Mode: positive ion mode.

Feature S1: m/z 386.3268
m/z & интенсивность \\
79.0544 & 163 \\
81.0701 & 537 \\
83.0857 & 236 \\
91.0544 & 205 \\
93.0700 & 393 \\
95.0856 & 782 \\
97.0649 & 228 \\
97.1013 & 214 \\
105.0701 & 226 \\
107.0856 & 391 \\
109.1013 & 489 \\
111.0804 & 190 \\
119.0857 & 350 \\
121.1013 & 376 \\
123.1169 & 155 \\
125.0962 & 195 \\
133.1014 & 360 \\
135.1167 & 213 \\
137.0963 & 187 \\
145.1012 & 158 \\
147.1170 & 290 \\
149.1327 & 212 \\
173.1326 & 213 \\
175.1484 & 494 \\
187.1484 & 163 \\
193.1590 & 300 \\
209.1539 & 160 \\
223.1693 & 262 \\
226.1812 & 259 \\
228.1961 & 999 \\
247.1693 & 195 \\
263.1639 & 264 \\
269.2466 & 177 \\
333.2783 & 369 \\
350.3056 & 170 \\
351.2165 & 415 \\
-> Best ion formula, uncertain: C22H44NO4+. (p = 0.75). Retention 9.9 min.
Peaks: 350.3056: C22H40NO2+ (loss of 2 H2O); 333.2783: C22H37O2+ (loss of 2 H2O + NH3); 228.1961: C13H26NO2+; 226.1812: C13H24NO2+; 209.1539: C13H21O2+; 193.1590: C13H21O+; 187.1484: C14H19+; 175.1484: C13H19+; 173.1326: C13H17+; 149.1327: C11H17+; 147.1170: C11H15+; 145.1012: C11H13+; 137.0963: C9H13O+; 135.1167: C10H15+; 133.1014: C10H13+; 125.0962: C8H13O+; 123.1169: C9H15+; 121.1013: C9H13+; 119.0857: C9H11+; 111.0804: C7H11O+; 109.1013: C8H13+; 107.0856: C8H11+; 105.0701: C8H9+; 97.1013: C7H13+; 97.0649: C6H9O+; 95.0856: C7H11+; 93.0700: C7H9+; 91.0544: C7H7+; 83.0857: C6H11+; 81.0701: C6H9+; 79.0544: C6H7+

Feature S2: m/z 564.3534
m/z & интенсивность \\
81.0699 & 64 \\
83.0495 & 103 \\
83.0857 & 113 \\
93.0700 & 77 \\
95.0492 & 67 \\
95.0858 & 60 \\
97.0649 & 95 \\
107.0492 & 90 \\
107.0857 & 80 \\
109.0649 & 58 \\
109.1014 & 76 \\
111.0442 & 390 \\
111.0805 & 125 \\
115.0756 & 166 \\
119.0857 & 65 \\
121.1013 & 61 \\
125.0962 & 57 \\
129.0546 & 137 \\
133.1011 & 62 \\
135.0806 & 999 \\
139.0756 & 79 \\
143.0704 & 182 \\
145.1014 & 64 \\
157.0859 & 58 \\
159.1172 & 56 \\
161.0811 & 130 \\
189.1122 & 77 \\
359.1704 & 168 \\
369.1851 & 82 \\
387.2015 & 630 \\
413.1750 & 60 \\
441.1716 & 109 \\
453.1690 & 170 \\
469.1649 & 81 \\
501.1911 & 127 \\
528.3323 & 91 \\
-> Best ion formula, uncertain: C31H50NO8+. (p = 0.80). Retention 9.9 min.
Peaks: 528.3323: C31H46NO6+ (loss of 2 H2O); 387.2015: C19H31O8+; 359.1704: C17H27O8+; 189.1122: C9H17O4+; 161.0811: C7H13O4+; 159.1172: C12H15+; 157.0859: C8H13O3+; 145.1014: C11H13+; 143.0704: C7H11O3+; 139.0756: C8H11O2+; 135.0806: C9H11O+; 133.1011: C10H13+; 129.0546: C6H9O3+; 125.0962: C8H13O+; 121.1013: C9H13+; 119.0857: C9H11+; 115.0756: C6H11O2+; 111.0805: C7H11O+; 111.0442: C6H7O2+; 109.1014: C8H13+; 109.0649: C7H9O+; 107.0857: C8H11+; 107.0492: C7H7O+; 97.0649: C6H9O+; 95.0858: C7H11+; 95.0492: C6H7O+; 93.0700: C7H9+; 83.0857: C6H11+; 83.0495: C5H7O+; 81.0699: C6H9+

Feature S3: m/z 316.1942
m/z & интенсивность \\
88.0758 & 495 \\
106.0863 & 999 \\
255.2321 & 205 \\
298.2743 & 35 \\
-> Formula candidates: C16H30NO3S+ (74% of fragment height). Top candidate: [M+H]+ of C16H29NO3S. Under C16H30NO3S+: fragments: 106.0863 C4H12NO2+, 88.0758 C4H10NO+. Retention 10.2 min.

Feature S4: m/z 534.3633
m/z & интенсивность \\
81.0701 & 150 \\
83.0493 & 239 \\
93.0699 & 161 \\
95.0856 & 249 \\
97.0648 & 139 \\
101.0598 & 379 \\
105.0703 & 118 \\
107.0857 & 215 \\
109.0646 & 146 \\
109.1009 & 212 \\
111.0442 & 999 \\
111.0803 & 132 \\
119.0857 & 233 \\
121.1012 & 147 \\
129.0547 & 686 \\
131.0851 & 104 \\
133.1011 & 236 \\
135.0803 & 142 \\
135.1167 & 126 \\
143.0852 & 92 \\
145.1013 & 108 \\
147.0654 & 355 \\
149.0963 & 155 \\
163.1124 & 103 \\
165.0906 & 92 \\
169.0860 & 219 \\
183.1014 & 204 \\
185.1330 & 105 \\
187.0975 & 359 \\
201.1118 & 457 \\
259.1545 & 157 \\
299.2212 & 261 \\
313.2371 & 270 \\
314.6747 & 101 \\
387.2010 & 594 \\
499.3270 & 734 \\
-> C27H52NO9+; most likely C27H48O9 as [M+NH4]+. No structure assigned. (p = 0.88). Retention 10.6 min.
Peaks: 499.3270: C27H47O8+ (loss of H2O + NH3); 313.2371: C18H33O4+; 299.2212: C17H31O4+; 259.1545: C13H23O5+; 201.1118: C10H17O4+; 187.0975: C9H15O4+; 185.1330: C14H17+; 183.1014: C10H15O3+; 169.0860: C9H13O3+; 165.0906: C10H13O2+; 163.1124: C11H15O+; 149.0963: C10H13O+; 147.0654: C6H11O4+; 145.1013: C11H13+; 143.0852: C11H11+; 135.1167: C10H15+; 135.0803: C9H11O+; 133.1011: C10H13+; 131.0851: C10H11+; 129.0547: C6H9O3+; 121.1012: C9H13+; 119.0857: C9H11+; 111.0803: C7H11O+; 111.0442: C6H7O2+; 109.1009: C8H13+; 109.0646: C7H9O+; 107.0857: C8H11+; 105.0703: C8H9+; 101.0598: C5H9O2+; 97.0648: C6H9O+; 95.0856: C7H11+; 93.0699: C7H9+; 83.0493: C5H7O+; 81.0701: C6H9+

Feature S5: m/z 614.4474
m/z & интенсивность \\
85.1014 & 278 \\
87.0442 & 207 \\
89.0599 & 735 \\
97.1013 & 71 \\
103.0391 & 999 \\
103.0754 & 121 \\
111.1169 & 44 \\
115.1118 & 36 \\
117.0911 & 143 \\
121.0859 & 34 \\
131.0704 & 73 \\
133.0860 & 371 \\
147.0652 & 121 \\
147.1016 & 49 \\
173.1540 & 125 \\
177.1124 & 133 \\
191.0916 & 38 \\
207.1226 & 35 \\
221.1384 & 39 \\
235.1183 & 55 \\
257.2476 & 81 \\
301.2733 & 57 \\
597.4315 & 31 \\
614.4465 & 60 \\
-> [M+NH4]+ of C30H60O11; a weak lead is CCCCCCCCCCCCOCCOCCOCCOCCOCCOCCOCCOCCOCC(=O)O or something close to it. Likely class: Carboxylic acids and derivatives. (p = 0.67). Retention 10.7 min.
Possible structures for C30H60O11 [M+NH4]+ (probability): CCCCCCCCCCCCOCCOCCOCCOCCOCCOCCOCCOCCOCC(=O)O: 0.67; other: 0.33
Peaks: 614.4465: C30H64NO11+ (precursor); 301.2733: C18H37O3+; 257.2476: C16H33O2+; 235.1183: C10H19O6+; 177.1124: C8H17O4+; 173.1540: C10H21O2+; 147.1016: C7H15O3+; 147.0652: C6H11O4+; 133.0860: C6H13O3+; 131.0704: C6H11O3+; 117.0911: C6H13O2+; 111.1169: C8H15+; 103.0754: C5H11O2+; 103.0391: C4H7O3+; 97.1013: C7H13+; 89.0599: C4H9O2+; 87.0442: C4H7O2+; 85.1014: C6H13+

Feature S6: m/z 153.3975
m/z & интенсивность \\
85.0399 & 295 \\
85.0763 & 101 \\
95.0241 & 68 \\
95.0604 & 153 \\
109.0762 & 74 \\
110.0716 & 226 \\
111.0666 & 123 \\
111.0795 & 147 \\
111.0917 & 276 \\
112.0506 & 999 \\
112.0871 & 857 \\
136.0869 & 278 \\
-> No confident match or formula. Retention 10.8 min.

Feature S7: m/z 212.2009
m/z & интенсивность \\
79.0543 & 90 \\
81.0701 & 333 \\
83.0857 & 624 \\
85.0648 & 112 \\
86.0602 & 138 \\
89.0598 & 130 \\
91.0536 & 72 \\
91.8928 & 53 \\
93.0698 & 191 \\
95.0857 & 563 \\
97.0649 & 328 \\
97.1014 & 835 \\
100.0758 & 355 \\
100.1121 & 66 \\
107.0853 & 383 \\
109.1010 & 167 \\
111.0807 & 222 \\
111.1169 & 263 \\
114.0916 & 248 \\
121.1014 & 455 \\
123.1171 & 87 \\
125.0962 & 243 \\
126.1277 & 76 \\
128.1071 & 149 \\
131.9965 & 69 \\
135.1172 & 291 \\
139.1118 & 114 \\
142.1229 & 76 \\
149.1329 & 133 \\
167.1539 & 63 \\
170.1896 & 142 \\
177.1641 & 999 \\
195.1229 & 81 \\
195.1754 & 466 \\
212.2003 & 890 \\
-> Ion formula C13H26NO+; adduct and structure open. (p = 0.99). Retention 11.2 min.
Peaks: 212.2003: C13H26NO+ (precursor); 195.1754: C13H23O+ (loss of NH3); 177.1641: C13H21+ (loss of H2O + NH3); 170.1896: C11H24N+ (loss of C2H2O); 149.1329: C11H17+ (loss of C2H9NO); 142.1229: C8H16NO+ (loss of C5H10); 139.1118: C9H15O+ (loss of C4H11N); 135.1172: C10H15+ (loss of C3H11NO); 128.1071: C7H14NO+ (loss of C6H12); 126.1277: C8H16N+ (loss of C5H10O); 125.0962: C8H13O+ (loss of C5H13N); 123.1171: C9H15+ (loss of C4H11NO); 114.0916: C6H12NO+ (loss of C7H14); 111.1169: C8H15+; 111.0807: C7H11O+; 109.1010: C8H13+; 107.0853: C8H11+; 100.1121: C6H14N+; 100.0758: C5H10NO+; 97.1014: C7H13+; 97.0649: C6H9O+; 95.0857: C7H11+; 93.0698: C7H9+; 91.0536: C7H7+; 86.0602: C4H8NO+; 85.0648: C5H9O+; 83.0857: C6H11+; 81.0701: C6H9+; 79.0543: C6H7+

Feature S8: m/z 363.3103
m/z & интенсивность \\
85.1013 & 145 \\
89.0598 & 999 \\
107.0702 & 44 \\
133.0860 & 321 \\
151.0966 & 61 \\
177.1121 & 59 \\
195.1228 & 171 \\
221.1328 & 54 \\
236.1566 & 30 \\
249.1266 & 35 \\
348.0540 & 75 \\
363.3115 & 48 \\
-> [M+H]+ of C20H42O5; a weak lead is 3,6,9,12-Tetraoxatetracosan-1-ol, CCCCCCCCCCCCOCCOCCOCCOCCO or something close to it. Likely class: Organooxygen compounds. (p = 0.56). Retention 11.8 min.
Possible structures for C20H42O5 [M+H]+ (probability): 3,6,9,12-Tetraoxatetracosan-1-ol, CCCCCCCCCCCCOCCOCCOCCOCCO: 0.29; 2-[2-[2-[2-(3-methylundecoxy)ethoxy]ethoxy]ethoxy]ethanol, CCCCCCCCC(C)CCOCCOCCOCCOCCO: 0.03; other: 0.68
Peaks: 363.3115: C20H43O5+ (precursor); 195.1228: C8H19O5+; 151.0966: C6H15O4+; 107.0702: C4H11O3+; 85.1013: C6H13+

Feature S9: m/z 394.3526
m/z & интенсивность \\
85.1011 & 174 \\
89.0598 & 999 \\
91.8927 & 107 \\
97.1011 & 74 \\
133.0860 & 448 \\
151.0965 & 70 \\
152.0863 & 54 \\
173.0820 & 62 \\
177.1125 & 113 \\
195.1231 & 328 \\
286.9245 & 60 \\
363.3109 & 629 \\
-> Best ion formula, uncertain: C21H48NO5+. The call may need more than this one scan. (p = 0.70). Retention 11.8 min.
Possible structures for C21H44O5 [M+NH4]+ (probability): 2-[2-[2-(2-tridecoxyethoxy)ethoxy]ethoxy]ethanol, CCCCCCCCCCCCCOCCOCCOCCOCCO: 0.10; other: 0.90
Peaks: 363.3109: C20H43O5+ (loss of CH5N); 195.1231: C8H19O5+; 151.0965: C6H15O4+; 97.1011: C7H13+; 85.1011: C6H13+

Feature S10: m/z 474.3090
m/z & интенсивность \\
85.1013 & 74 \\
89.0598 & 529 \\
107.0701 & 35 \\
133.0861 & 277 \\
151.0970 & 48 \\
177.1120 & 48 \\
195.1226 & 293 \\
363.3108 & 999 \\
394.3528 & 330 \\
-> Mass differences fit SO3 to 394.3528. Fragments with one fitting formula: 133.0861 C6H13O3+, 89.0598 C4H9O2+, 85.1013 C6H13+. Often a marker: 133.0861 (polyethylene glycol unit), 89.0598 (polyethylene glycol unit); isomers are possible. Retention 11.8 min.

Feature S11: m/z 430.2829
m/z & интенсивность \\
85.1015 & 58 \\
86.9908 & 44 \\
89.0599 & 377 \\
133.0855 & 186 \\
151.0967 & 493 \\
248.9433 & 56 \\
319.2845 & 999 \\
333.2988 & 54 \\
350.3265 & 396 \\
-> Mass differences fit SO3 to 350.3265. Fragments with one fitting formula: 151.0967 C6H15O4+, 89.0599 C4H9O2+, 85.1015 C6H13+. Often a marker: 89.0599 (polyethylene glycol unit); isomers are possible. Retention 11.8 min.

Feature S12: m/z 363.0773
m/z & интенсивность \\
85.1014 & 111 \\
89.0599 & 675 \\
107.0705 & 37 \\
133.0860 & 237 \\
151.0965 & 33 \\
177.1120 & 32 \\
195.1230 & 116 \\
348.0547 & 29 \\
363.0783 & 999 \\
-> Formula candidates: C10H19O14+ (83% of fragment height). Top candidate: [M+H]+ of C10H18O14. Under C10H19O14+: main product ions: 151.0965 C6H15O4+, 133.0860 C6H13O3+, 107.0705 C4H11O3+, 89.0599 C4H9O2+, 85.1014 C6H13+. Retention 11.8 min.

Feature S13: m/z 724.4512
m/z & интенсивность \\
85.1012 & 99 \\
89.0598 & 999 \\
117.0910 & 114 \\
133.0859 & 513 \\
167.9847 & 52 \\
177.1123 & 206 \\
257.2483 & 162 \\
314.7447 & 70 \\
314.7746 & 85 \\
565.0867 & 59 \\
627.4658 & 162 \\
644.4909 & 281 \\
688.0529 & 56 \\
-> [M+NH4]+ of C32H66O14S; a weak lead is CCCCCCCCCCCCOCCOCCOCCOCCOCCOCCOCCOCCOCCOCCOS(=O)(=O)O or something close to it. Likely class: Organic sulfuric acids and derivatives. (p = 0.65). Retention 12.3 min.
Possible structures for C32H66O14S [M+NH4]+ (probability): CCCCCCCCCCCCOCCOCCOCCOCCOCCOCCOCCOCCOCCOCCOS(=O)(=O)O: 0.65; other: 0.35
Peaks: 257.2483: C16H33O2+; 177.1123: C8H17O4+; 133.0859: C6H13O3+; 117.0910: C6H13O2+; 89.0598: C4H9O2+; 85.1012: C6H13+

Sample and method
Source given for the study: Ocean Environmental Samples
Acquired on: Q Exactive
Run details: method: Q Exactive
Title: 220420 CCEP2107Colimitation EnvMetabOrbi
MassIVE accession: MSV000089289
